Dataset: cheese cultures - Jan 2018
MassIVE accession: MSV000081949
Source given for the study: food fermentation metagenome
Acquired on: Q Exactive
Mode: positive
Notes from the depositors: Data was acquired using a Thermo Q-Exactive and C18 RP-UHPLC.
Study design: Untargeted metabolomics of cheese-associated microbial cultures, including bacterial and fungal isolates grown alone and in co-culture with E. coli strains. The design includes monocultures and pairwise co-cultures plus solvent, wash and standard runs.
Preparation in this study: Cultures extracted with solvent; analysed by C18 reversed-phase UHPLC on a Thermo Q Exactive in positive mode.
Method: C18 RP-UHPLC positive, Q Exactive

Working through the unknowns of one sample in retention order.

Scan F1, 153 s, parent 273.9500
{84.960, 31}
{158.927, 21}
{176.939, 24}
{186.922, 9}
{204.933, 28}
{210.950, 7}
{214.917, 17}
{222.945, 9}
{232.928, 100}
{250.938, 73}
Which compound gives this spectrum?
Likely inorganic or metal-containing ion. Estimated probability 0.80.

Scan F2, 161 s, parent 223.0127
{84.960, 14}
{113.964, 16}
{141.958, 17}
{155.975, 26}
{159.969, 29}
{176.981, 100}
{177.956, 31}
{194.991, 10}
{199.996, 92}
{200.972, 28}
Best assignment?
Likely inorganic or metal-containing ion. Estimated probability 0.80.

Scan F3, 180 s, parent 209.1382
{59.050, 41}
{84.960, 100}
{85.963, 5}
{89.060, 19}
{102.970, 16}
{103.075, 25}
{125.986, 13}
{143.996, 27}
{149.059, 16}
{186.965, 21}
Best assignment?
Composition C9H21O5+; not identified further. Some main peaks are unassigned, so the spectrum may be mixed.

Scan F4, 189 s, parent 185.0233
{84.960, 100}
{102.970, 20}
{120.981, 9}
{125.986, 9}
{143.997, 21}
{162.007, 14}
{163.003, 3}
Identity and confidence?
Probably not a sample metabolite as such: calcium adduct ion, CaC5H9N2O3+. Estimated probability 0.93.

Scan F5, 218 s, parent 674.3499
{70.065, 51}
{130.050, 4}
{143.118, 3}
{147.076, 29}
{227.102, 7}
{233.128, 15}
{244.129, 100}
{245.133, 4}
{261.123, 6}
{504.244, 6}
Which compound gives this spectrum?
[M+H]+ of C32H47N7O9; a weak lead is CC(N)C(=O)NC(C(=O)N1CCCC1C(=O)NC(Cc1ccc(O)cc1)C(=O)N1CCCC1C(=O)NC(CCC(N)=O)C(=O)O)C(C)C or something close to it. Likely class: Carboxylic acids and derivatives. Estimated probability 0.56.
Possible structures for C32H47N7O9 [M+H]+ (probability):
- CC(N)C(=O)NC(C(=O)N1CCCC1C(=O)NC(Cc1ccc(O)cc1)C(=O)N1CCCC1C(=O)NC(CCC(N)=O)C(=O)O)C(C)C: 56%
- other: 44%
Peaks:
- 70.065 C4H8N+
- 130.050 C5H8NO3+
- 147.076 C5H11N2O3+
- 227.102 C10H15N2O4+
- 233.128 C13H17N2O2+
- 244.129 C10H18N3O4+
- 261.123 C14H17N2O3+
- 504.244 C24H34N5O7+

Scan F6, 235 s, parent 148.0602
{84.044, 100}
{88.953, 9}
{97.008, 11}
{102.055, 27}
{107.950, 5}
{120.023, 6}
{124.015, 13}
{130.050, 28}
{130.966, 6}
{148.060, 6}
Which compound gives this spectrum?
Tentative composition C5H10NO4+. The call may need more than this one scan. Estimated probability 0.55.
Possible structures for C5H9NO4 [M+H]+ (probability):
- glutamic acid, NC(CCC(=O)O)C(=O)O: 34%
- other: 66%
Peaks:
- 84.044 C4H6NO+ (loss of CH2O2 + H2O)
- 102.055 C4H8NO2+ (loss of CH2O2)
- 130.050 C5H8NO3+ (loss of H2O)
- 148.060 C5H10NO4+ precursor

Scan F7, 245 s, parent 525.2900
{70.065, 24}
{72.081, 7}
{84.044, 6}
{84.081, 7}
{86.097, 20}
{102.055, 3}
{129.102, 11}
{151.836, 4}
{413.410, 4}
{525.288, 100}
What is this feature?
Fragments with one fitting formula: 129.102 C6H13N2O+, 102.055 C4H8NO2+, 86.097 C5H12N+, 84.081 C5H10N+, 84.044 C4H6NO+, 72.081 C4H10N+, 70.065 C4H8N+. Often a marker: 86.097 (leucine or isoleucine immonium), 84.081 (lysine or pipecolate immonium), 84.044 (glutamate or glutamine fragment); isomers are possible.

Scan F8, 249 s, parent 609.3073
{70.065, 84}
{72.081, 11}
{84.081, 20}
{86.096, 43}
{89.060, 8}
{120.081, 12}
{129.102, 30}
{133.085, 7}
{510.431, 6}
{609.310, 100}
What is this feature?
Ranked ion formulas (unconfirmed): C23H49N2O16+ (score 0.12, explains 84%). Fragments with one fitting formula: 129.102 C6H13N2O+, 120.081 C8H10N+, 89.060 C4H9O2+, 86.096 C5H12N+, 84.081 C5H10N+, 72.081 C4H10N+, 70.065 C4H8N+. Often a marker: 86.096 (leucine or isoleucine immonium), 84.081 (lysine or pipecolate immonium), 70.065 (proline immonium); isomers are possible.

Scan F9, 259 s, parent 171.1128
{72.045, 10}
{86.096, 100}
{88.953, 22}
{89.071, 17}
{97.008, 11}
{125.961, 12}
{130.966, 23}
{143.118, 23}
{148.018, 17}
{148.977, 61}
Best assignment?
Tentative composition C8H15N2O2+. The call may need more than this one scan. Estimated probability 0.72.
Peaks:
- 72.045 C3H6NO+ (loss of C5H9NO)
- 86.096 C5H12N+ (loss of C3H3NO2)
- 89.071 C3H9N2O+ (loss of C5H6O)
- 143.118 C7H15N2O+ (loss of CO)

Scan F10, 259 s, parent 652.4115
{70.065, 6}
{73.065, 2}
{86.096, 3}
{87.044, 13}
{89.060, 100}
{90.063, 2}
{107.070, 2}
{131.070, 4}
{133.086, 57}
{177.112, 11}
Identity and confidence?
Tentative composition C28H62NO15+. Likely class: Organooxygen compounds. Estimated probability 0.90.
Peaks:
- 87.044 C4H7O2+
- 89.060 C4H9O2+
- 131.070 C6H11O3+
- 133.086 C6H13O3+
- 177.112 C8H17O4+

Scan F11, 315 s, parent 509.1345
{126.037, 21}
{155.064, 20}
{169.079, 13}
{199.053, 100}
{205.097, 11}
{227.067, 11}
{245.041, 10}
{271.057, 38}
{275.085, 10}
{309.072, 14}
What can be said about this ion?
Ion C22H29N4O4S3+, likely [M+H]+ of C22H28N4O4S3; structure open. Estimated probability 0.78.
Peaks:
- 126.037 C6H8NS+
- 155.064 C7H11N2S+
- 169.079 C8H13N2S+
- 205.097 C11H13N2O2+
- 227.067 C10H15N2S2+
- 309.072 C14H17N2O2S2+

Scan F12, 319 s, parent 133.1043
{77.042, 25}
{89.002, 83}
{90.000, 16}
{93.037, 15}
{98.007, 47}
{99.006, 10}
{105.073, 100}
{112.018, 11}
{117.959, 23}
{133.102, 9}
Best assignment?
Tentative composition C7H17S+. The call may need more than this one scan. Some main peaks are unassigned, so the spectrum may be mixed.

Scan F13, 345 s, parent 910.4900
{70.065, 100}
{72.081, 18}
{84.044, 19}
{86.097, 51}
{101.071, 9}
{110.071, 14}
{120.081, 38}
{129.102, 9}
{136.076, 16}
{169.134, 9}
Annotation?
Fragments with one fitting formula: 169.134 C9H17N2O+, 136.076 C8H10NO+, 129.102 C6H13N2O+, 120.081 C8H10N+, 110.071 C5H8N3+, 101.071 C4H9N2O+, 86.097 C5H12N+, 84.044 C4H6NO+, 72.081 C4H10N+, 70.065 C4H8N+. Often a marker: 136.076 (tyrosine immonium), 120.081 (phenylalanine immonium), 86.097 (leucine or isoleucine immonium); isomers are possible.

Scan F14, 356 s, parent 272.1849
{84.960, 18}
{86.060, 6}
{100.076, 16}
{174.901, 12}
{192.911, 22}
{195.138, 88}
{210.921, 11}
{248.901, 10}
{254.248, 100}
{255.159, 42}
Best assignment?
Tentative composition C14H26NO4+. This ion alone may not settle the call.

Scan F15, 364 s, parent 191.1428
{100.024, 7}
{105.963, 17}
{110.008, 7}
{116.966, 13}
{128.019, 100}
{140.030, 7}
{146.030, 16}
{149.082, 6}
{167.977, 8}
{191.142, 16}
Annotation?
Composition C13H19O+; not identified further. Possibly formed in the source. Some main peaks are unassigned, so the spectrum may be mixed.

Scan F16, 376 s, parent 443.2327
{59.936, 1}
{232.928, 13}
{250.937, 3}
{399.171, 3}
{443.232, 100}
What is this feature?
Tentative composition C28H31N2O3+.

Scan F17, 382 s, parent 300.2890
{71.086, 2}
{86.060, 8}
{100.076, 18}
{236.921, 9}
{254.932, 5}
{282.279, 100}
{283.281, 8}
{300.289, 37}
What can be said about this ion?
A weak lead: SPB 18:1;O2, C18H37NO2, [M+H]+. Estimated probability 0.57.
Peaks:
- 86.060 C4H8NO+
- 100.076 C5H10NO+
- 282.279 C18H36NO+ (loss of H2O)
- 300.289 C18H38NO2+ precursor

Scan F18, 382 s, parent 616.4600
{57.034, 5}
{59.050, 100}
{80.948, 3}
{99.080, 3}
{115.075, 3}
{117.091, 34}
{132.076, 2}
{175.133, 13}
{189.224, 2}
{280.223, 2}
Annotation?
Likely PPG (10), CC(O)COC(C)COC(C)COC(C)COC(C)COC(C)COC(C)COC(C)COC(C)COC(C)CO (C30H62O11, [M+NH4]+). Likely class: Organooxygen compounds. Estimated probability 0.81.
Possible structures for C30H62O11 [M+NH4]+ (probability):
- PPG (10), CC(O)COC(C)COC(C)COC(C)COC(C)COC(C)COC(C)COC(C)COC(C)COC(C)CO: 81%
- CC(O)COC(C)COC(C)COC(C)COC(C)COCC(C)OCC(C)OCC(C)OCC(C)OCC(C)O: 6%
- other: 13%
Peaks:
- 57.034 C3H5O+
- 59.050 C3H7O+
- 117.091 C6H13O2+
- 175.133 C9H19O3+

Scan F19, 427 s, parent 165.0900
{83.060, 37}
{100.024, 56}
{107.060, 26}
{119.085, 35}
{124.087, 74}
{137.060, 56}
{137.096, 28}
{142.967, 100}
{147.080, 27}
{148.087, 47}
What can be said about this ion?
Losses from the precursor: H2O to 147.080, CO to 137.096, C2H4 to 137.060, CH2O2 to 119.085. Fragments with one fitting formula: 148.087 C8H10N3+, 137.096 C9H13O+, 124.087 C6H10N3+, 119.085 C9H11+, 107.060 C6H7N2+.

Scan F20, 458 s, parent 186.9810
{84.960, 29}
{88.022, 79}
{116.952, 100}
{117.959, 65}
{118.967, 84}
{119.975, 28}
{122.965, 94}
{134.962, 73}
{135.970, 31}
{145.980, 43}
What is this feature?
Likely inorganic or metal-containing ion. Estimated probability 0.80.

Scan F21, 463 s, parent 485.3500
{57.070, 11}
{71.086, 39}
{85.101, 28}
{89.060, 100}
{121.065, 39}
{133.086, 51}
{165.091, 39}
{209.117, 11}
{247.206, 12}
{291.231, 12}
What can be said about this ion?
[M+H]+ of C27H48O7; a weak lead is CCCCCCCCCc1ccc(OCCOCCOCCOCCOCCOCCO)cc1 or something close to it. Likely class: Phenol ethers. Estimated probability 0.53.
Possible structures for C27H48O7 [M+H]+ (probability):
- CCCCCCCCCc1ccc(OCCOCCOCCOCCOCCOCCO)cc1: 32%
- CCCCCCC(C)(C)c1ccc(OCCOCCOCCOCCOCCOCCO)cc1: 12%
- CCC(C)CCC(CC)c1ccc(OCCOCCOCCOCCOCCOCCO)cc1: 4%
- other: 52%
Peaks:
- 57.070 C4H9+
- 71.086 C5H11+
- 85.101 C6H13+
- 121.065 C8H9O+
- 165.091 C10H13O2+
- 209.117 C12H17O3+
- 247.206 C17H27O+
- 291.231 C19H31O2+

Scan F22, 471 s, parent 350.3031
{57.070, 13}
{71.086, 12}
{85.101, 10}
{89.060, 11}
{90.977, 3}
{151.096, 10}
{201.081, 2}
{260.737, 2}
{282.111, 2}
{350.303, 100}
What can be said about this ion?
Tentative composition C20H41NNaO2+. Estimated probability 0.51.
Possible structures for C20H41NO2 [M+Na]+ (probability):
- NAE 18:0, CCCCCCCCCCCCCCCCCC(=O)NCCO: 18%
- other: 82%
Peaks:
- 57.070 C4H9+
- 71.086 C5H11+
- 85.101 C6H13+
- 350.303 C20H41NNaO2+ precursor

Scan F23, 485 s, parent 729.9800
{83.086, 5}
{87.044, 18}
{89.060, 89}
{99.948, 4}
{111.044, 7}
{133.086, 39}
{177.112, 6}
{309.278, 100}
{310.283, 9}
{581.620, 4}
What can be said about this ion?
Fragments with one fitting formula: 89.060 C4H9O2+, 87.044 C4H7O2+. Often a marker: 89.060 (polyethylene glycol unit); isomers are possible.

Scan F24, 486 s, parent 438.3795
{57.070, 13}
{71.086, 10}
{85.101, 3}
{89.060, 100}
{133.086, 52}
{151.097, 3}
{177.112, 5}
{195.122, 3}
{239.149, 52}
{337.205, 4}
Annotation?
Ion C23H52NO6+, likely [M+NH4]+ of C23H48O6; structure open. Likely class: Organooxygen compounds. Estimated probability 0.89.
Possible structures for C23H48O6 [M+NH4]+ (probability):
- 2-[2-[2-[2-(2-tridecoxyethoxy)ethoxy]ethoxy]ethoxy]ethanol, CCCCCCCCCCCCCOCCOCCOCCOCCOCCO: 13%
- CCCCCCCCCCCC(C)OCCOCCOCCOCCOCCO (in silico): 8%
- CCCCCCCC(CCCCC)OCCOCCOCCOCCOCCO: 3%
- other: 76%
Peaks:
- 57.070 C4H9+
- 71.086 C5H11+
- 239.149 C10H23O6+

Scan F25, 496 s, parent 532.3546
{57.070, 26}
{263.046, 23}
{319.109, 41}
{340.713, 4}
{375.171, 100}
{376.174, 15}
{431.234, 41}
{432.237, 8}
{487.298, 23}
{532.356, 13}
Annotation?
Ranked ion formulas (unconfirmed): C31H51NO4P+ (score 0.30, explains 74%). Losses from the precursor: C2H7N to 487.298. Fragments with one fitting formula: 57.070 C4H9+.

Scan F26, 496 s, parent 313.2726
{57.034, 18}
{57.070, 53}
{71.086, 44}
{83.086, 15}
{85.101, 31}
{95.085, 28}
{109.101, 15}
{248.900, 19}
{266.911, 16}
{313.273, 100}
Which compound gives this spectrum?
A weak lead: MG 16:0, C19H38O4, [M+H-H2O]+. Estimated probability 0.70.
Peaks:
- 57.034 C3H5O+
- 57.070 C4H9+
- 71.086 C5H11+
- 83.086 C6H11+
- 85.101 C6H13+
- 95.085 C7H11+
- 109.101 C8H13+
- 313.273 C19H37O3+ precursor

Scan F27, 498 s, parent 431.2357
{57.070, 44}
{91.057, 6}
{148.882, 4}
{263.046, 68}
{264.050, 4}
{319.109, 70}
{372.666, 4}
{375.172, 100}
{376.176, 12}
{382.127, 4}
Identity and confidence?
Ion C25H36O4P+, likely [M+H]+ of C25H35O4P; structure open. Estimated probability 0.72.
Peaks:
- 57.070 C4H9+
- 263.046 C13H12O4P+
- 319.109 C17H20O4P+
- 375.172 C21H28O4P+ (loss of C4H8)

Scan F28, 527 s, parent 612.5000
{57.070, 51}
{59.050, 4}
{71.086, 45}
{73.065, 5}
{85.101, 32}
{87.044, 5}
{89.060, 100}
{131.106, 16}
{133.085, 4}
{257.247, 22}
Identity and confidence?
[M+NH4]+ of C32H66O9; a weak lead is CCCCCCCCCCCCOCCOCCOCCOCCOCCOCCOCCOCCOCCCC or something close to it. Estimated probability 0.63.
Possible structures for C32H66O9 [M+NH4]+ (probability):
- CCCCCCCCCCCCOCCOCCOCCOCCOCCOCCOCCOCCOCCCC: 63%
- CCCCCCCCCCCCCCCCOCCOCCOCCOCCOCCOCCOCCOCCO: 4%
- other: 33%
Peaks:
- 57.070 C4H9+
- 59.050 C3H7O+
- 71.086 C5H11+
- 73.065 C4H9O+
- 85.101 C6H13+
- 87.044 C4H7O2+
- 131.106 C7H15O2+
- 257.247 C16H33O2+

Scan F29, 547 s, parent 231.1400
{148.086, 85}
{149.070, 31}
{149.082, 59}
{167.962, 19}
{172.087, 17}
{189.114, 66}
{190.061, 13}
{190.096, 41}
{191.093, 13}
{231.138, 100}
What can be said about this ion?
No annotation.

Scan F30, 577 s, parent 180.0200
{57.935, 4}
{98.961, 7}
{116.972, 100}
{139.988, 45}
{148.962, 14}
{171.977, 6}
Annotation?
Likely inorganic or metal-containing ion. Estimated probability 0.80.
